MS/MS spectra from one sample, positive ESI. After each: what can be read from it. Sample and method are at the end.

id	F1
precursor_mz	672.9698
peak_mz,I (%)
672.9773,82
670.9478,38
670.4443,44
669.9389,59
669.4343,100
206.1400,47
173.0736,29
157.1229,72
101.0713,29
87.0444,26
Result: Low-mass fragments fit 101.0713 C4H9N2O+, 87.0444 C4H7O2+. It comes off at 528 s.

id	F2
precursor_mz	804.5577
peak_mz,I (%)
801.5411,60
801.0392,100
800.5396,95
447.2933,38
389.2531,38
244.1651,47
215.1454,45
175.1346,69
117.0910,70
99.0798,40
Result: Low-mass fragments fit 117.0910 C6H13O2+. It comes off at 530 s.

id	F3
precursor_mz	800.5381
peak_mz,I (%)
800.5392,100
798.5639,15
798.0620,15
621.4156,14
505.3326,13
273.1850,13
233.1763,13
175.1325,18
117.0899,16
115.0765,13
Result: Tentative composition C43H79NO10P+. This scan alone may not settle the call. It comes off at 531 s.

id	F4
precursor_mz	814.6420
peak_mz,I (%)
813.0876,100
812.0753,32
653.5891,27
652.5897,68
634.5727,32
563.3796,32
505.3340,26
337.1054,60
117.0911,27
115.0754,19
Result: Tentative composition C46H88NO10+. It comes off at 531 s.

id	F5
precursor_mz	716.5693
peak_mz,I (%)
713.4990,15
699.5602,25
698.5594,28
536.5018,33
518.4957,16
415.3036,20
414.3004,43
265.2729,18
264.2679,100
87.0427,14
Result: Ion C40H78NO9+, likely [M+H]+ of C40H77NO9; structure open. Class: Sphingolipids. It comes off at 531 s.

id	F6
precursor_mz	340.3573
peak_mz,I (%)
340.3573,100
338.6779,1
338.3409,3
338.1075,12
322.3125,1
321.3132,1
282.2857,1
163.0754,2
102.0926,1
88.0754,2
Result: Tentative composition C22H46NO+. It comes off at 531 s.

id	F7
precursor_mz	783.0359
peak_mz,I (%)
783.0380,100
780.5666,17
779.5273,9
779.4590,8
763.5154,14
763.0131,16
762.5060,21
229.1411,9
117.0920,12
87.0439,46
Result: Low-mass fragments fit 87.0439 C4H7O2+. It comes off at 532 s.

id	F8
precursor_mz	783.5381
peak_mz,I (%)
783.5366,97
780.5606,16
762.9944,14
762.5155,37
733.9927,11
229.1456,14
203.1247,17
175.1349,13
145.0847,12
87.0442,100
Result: Low-mass fragments fit 87.0442 C4H7O2+. It comes off at 533 s.

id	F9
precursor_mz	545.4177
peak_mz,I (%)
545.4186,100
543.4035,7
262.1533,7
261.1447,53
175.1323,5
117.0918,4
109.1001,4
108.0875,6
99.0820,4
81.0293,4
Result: Tentative composition C34H57O5+. This scan alone may not settle the call. It comes off at 533 s.

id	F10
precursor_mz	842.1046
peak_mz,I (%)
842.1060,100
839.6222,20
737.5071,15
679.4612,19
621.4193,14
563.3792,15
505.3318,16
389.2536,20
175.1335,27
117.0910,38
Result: Low-mass fragments fit 117.0910 C6H13O2+. It comes off at 535 s.

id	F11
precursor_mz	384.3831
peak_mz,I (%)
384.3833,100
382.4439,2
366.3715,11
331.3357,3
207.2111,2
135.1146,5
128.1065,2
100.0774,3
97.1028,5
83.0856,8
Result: Ion formula C24H50NO2+; adduct and structure open. It comes off at 535 s.

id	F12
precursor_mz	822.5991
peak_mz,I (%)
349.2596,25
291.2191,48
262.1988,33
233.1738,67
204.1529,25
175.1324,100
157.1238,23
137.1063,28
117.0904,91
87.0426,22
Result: Low-mass fragments fit 137.1063 C8H13N2+. It comes off at 535 s.

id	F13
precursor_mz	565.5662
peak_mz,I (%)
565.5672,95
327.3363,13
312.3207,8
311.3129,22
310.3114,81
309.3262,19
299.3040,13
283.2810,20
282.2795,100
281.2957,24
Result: Likely N-[2-(hexadecanoylamino)ethyl]octadecanamide, CCCCCCCCCCCCCCCCCC(=O)NCCNC(=O)CCCCCCCCCCCCCCC or a close isomer (C36H72N2O2, [M+H]+). Class: Fatty Acyls. This scan alone may not settle the call. It comes off at 536 s.
Chance of each structure for C36H72N2O2 [M+H]+: N-[2-(hexadecanoylamino)ethyl]octadecanamide, CCCCCCCCCCCCCCCCCC(=O)NCCNC(=O)CCCCCCCCCCCCCCC, p=71% | none of these, p=29%

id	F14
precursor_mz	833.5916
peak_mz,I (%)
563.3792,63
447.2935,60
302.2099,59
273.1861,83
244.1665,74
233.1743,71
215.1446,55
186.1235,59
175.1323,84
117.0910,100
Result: Low-mass fragments fit 117.0910 C6H13O2+. It comes off at 537 s.

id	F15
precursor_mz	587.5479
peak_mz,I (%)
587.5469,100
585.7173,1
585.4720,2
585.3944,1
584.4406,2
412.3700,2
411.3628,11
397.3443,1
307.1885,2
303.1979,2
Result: Tentative composition C36H72N2NaO2+. This ion alone may not settle the call. It comes off at 539 s.

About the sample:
Species: Homo sapiens
Mass spectrometer: maXis
Study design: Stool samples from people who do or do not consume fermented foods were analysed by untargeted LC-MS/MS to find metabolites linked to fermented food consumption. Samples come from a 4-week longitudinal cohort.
Material: feces
Dataset: Danone fermentation study
MassIVE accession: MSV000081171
